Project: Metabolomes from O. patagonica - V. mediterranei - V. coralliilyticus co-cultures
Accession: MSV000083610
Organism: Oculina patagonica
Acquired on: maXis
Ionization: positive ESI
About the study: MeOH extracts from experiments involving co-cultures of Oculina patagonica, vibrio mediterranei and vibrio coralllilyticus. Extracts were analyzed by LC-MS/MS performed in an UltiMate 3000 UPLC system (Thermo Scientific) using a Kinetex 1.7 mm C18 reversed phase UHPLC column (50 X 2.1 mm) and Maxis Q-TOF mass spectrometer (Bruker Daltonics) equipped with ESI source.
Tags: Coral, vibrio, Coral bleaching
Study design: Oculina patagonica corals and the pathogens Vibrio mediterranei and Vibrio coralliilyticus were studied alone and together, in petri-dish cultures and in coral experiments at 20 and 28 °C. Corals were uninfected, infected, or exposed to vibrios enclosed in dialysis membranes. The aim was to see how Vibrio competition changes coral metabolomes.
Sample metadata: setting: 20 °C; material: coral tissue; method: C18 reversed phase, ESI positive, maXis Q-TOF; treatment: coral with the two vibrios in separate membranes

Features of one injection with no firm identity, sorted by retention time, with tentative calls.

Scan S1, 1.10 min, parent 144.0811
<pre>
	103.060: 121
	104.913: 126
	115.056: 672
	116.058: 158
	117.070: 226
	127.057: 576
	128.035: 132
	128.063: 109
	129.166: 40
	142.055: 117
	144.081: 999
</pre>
The ion is C10H10N+.

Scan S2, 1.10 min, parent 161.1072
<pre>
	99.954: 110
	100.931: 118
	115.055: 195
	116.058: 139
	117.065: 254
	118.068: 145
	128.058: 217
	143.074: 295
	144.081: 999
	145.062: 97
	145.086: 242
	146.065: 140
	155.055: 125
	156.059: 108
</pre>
The ion is C10H13N2+. A better scan would help confirm this. Some main peaks are unassigned, so the spectrum may be mixed.

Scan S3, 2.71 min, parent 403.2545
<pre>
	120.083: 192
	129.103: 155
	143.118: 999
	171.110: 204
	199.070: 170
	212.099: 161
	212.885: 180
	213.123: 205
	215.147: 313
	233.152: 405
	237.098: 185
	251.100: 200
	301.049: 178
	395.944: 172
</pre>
By mass alone: 129.103 C6H13N2O+. No formula scored well. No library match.

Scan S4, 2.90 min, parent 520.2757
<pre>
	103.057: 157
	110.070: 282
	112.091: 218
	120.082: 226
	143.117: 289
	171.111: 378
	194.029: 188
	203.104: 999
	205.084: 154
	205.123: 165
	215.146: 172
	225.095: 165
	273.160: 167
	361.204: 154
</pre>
Ion C25H38N5O7+, likely [M+H]+ of C25H37N5O7; structure open. Likely class: Polypeptides. A better scan would help confirm this. (p = 0.93).
Peak formulas, by exact mass: m/z 120.082 C8H10N+ | m/z 143.117 C7H15N2O+ | m/z 194.029 C5H8NO7+ | m/z 203.104 C8H15N2O4+ | m/z 205.084 C7H13N2O5+ | m/z 205.123 C13H17O2+ | m/z 273.160 C16H21N2O2+

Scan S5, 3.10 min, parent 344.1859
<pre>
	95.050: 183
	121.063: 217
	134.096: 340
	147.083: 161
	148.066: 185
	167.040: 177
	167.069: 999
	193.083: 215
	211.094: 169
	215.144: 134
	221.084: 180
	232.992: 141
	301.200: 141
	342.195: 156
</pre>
Mass differences fit C5H7NO3 to 215.144. By mass alone: 95.050 C6H7O+. No formula scored well. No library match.

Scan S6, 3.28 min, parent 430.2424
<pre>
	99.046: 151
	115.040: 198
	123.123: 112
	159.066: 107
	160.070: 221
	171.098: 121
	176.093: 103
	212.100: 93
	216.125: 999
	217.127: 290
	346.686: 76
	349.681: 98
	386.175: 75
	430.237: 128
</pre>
The ion is C21H36NO8+. A better scan would help confirm this.

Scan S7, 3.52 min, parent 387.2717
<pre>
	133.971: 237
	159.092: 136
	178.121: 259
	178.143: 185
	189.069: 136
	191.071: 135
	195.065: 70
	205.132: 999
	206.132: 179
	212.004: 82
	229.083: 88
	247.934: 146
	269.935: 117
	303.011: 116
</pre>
Tentative composition C20H36N4NaO2+. A better scan would help confirm this. (p = 0.76).
Peak formulas, by exact mass: m/z 159.092 C10H11N2+ | m/z 178.121 C9H17NNaO+ | m/z 205.132 C10H18N2NaO+

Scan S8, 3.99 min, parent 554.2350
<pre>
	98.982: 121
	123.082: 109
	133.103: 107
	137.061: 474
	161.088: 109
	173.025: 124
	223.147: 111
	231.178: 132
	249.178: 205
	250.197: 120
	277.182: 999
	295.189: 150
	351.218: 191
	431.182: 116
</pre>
By mass alone: 137.061 C8H9O2+. No formula scored well. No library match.

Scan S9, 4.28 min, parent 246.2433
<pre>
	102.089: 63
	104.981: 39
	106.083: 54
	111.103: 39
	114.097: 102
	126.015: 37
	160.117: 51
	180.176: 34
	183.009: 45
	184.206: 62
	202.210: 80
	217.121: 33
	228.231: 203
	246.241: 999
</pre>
Tentative composition C14H32NO2+.

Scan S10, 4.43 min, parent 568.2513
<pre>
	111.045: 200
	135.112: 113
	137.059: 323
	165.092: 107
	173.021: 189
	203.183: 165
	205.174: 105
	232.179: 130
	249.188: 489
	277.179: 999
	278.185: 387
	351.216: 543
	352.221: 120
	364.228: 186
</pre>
By mass alone: 135.112 C5H15N2O2+, 111.045 C6H7O2+. No formula scored well. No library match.

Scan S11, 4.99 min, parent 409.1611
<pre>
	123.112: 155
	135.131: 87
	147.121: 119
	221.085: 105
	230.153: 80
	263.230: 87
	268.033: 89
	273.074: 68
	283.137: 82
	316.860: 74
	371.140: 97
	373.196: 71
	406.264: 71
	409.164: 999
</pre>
The ion is C22H26NaO6+. Another ion of the same compound would help confirm this.

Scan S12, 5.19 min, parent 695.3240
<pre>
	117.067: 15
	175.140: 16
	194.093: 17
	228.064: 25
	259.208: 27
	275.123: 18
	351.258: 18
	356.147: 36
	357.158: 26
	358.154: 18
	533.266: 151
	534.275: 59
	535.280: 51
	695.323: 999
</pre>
Tentative composition C33H52NaO14+. A better scan would help confirm this.

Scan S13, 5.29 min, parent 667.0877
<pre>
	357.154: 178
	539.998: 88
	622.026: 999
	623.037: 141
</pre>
No formula scored well. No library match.

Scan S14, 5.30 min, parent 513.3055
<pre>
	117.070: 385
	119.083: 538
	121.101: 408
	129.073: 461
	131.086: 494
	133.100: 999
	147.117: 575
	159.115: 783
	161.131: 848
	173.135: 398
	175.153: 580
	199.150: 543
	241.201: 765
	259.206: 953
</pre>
Tentative composition C27H45O9+. Some main peaks are unassigned, so the spectrum may be mixed.

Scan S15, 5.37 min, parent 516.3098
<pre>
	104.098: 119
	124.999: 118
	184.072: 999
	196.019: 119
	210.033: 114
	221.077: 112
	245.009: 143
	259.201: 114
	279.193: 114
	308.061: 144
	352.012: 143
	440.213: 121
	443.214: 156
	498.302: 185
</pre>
Tentative composition C26H47NO7P+.
